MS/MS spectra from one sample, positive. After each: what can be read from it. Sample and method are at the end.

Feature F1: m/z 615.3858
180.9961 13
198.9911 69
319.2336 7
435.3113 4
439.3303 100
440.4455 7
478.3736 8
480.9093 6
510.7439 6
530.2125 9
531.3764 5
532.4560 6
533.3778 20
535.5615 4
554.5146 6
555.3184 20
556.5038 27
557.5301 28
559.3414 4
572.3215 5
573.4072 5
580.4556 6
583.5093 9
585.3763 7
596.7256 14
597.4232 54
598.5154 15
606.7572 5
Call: Tentative composition C34H56NaO8+. This ion alone may not settle the call. It comes off at 9.6 min.

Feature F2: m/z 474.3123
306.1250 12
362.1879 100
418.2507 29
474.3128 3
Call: Tentative composition C28H45NO3P+. Confidence 0.72. It comes off at 10.7 min.
Assigned peaks: m/z 306.1250 C16H21NO3P+ (C12H24 lost) | m/z 362.1879 C20H29NO3P+ (C8H16 lost) | m/z 418.2507 C24H37NO3P+ (C4H8 lost) | m/z 474.3128 C28H45NO3P+ (precursor)
Possible structures for C28H44NO3P [M+H]+ (probability): 0.18 CC(C)(C)c1ccc(OP(N)(=O)Oc2ccc(C(C)(C)C)cc2C(C)(C)C)c(C(C)(C)C)c1 (in silico) | 0.82 not listed

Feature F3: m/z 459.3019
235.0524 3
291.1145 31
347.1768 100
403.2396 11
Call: Tentative composition C28H44O3P+. Confidence 0.78. It comes off at 13.1 min.
Assigned peaks: m/z 291.1145 C16H20O3P+ (C12H24 lost) | m/z 347.1768 C20H28O3P+ (C8H16 lost) | m/z 403.2396 C24H36O3P+ (C4H8 lost)
Possible structures for C28H43O3P [M+H]+ (probability): 0.45 bis(2,4-ditert-butylphenyl) hydrogen phosphite, CC(C)(C)c1ccc(OP(O)Oc2ccc(C(C)(C)C)cc2C(C)(C)C)c(C(C)(C)C)c1 | 0.55 not listed

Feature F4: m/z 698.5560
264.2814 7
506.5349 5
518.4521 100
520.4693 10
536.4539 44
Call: Likely formula C40H75NO8 ([M+H]+, ion C40H76NO8+). Likely class: Sphingolipids. A better scan would help confirm this. Confidence 0.91. It comes off at 13.9 min.
Assigned peaks: m/z 536.4539 C29H62NO7+ (C11H14O lost)

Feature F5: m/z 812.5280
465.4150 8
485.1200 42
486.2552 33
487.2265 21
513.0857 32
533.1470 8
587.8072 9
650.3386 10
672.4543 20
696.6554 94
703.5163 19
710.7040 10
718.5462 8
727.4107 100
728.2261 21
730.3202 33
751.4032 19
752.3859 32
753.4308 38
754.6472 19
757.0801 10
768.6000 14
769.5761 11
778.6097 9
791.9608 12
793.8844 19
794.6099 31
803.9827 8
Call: Tentative composition C40H79NO13P+. This ion alone may not settle the call. Much of the strong signal is not assigned to this ion. It comes off at 13.9 min.

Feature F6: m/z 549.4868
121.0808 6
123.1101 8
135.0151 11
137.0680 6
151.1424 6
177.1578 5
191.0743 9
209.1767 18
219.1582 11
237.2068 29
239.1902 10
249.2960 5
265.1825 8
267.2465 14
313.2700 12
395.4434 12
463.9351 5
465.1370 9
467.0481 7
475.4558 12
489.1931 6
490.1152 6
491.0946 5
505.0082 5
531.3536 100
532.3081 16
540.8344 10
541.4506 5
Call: Composition C35H65O4+; not identified further. A better scan would help confirm this. Much of the strong signal is not assigned to this ion. It comes off at 15.0 min.

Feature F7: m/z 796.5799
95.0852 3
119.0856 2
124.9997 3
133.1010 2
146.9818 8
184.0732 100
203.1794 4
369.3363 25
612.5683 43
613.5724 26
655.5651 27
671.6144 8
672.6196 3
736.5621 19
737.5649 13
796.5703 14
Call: Tentative composition C45H83NO8P+. A better scan would help confirm this. Confidence 0.88. It comes off at 22.6 min.
Assigned peaks: m/z 184.0732 C5H15NO4P+ | m/z 369.3363 C23H45O3+ | m/z 655.5651 C43H75O4+ (C2H8NO4P lost) | m/z 736.5621 C43H79NO6P+ (C2H4O2 lost)

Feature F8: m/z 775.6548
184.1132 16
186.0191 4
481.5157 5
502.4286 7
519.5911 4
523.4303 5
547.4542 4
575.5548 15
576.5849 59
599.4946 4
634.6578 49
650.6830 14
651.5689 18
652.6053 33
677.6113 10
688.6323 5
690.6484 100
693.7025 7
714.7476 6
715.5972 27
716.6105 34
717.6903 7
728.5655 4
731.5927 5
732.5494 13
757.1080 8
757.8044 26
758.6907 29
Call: Composition C47H87N2O6+; not identified further. This ion alone may not settle the call. It comes off at 24.8 min.

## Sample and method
Organism: Homo sapiens
MS platform: LTQ Velos ETD
Sample: method: LC-MS/MS lipidomics positive mode; material: blood plasma; clinical group: undiagnosed disease network participant (proband or relative)
Study: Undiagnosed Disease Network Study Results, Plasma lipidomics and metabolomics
